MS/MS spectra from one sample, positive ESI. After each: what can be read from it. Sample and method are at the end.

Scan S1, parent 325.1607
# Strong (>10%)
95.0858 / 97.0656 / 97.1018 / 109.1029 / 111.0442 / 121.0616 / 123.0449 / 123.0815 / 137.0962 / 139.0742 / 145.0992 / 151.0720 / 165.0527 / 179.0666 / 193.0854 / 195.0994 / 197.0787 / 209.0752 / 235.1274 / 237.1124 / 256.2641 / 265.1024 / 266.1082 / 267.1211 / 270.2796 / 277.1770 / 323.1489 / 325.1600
Losses from the precursor: C6H12O6 to 145.0992. Fragments with one fitting formula: 123.0815 C8H11O+, 97.1018 C7H13+, 97.0656 C6H9O+, 95.0858 C7H11+. No formula scored well. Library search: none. tR 8.9 min.

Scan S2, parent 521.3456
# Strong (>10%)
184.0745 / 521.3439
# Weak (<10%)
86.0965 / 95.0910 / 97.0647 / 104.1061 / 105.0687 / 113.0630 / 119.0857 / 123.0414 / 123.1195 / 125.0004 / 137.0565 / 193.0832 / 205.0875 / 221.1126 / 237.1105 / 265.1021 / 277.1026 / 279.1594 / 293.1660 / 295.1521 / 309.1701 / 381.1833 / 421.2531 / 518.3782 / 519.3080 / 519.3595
Fragments with one fitting formula: 119.0857 C9H11+, 104.1061 C5H14NO+, 86.0965 C5H12N+. No formula scored well. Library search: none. tR 7.3 min.

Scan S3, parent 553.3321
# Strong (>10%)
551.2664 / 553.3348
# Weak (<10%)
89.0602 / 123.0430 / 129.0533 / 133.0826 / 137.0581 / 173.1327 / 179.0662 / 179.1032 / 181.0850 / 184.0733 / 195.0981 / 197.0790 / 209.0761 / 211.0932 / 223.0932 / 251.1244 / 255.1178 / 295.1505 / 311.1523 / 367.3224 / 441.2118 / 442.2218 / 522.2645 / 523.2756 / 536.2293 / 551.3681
Fragments with one fitting formula: 173.1327 C13H17+, 89.0602 C4H9O2+. No formula scored well. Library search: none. tR 7.5 min.

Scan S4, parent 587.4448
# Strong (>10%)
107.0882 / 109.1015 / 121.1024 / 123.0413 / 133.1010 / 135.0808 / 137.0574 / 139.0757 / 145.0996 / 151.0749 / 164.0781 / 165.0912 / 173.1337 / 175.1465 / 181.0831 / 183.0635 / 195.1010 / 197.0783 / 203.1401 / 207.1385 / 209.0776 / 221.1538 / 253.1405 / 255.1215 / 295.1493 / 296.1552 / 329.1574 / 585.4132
Fragments with one fitting formula: 173.1337 C13H17+, 133.1010 C10H13+, 121.1024 C9H13+, 109.1015 C8H13+. No formula scored well. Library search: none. tR 8.3 min.

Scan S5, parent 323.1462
# Strong (>10%)
109.0985 / 111.0436 [C6H7O2+] / 123.0387 / 123.0814 [C8H11O+] / 153.0545 [C8H9O3+] / 181.0833 / 186.2225 / 209.0800 / 265.1053 [C12H18NaO5+ (loss of C3H6O)] / 321.1372 / 321.1660
Best ion formula, uncertain: C15H24NaO6+. The call may need more than this one scan. Estimated probability 0.67. tR 7.6 min.

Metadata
Source: Ceratotherium simum simum
MS platform: maXis
Preparation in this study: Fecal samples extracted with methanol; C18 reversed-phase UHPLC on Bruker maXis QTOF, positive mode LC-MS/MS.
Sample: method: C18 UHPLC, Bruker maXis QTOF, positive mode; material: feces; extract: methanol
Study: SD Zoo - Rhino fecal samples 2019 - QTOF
Tags: rhino, transition, fecal metabolome
Repository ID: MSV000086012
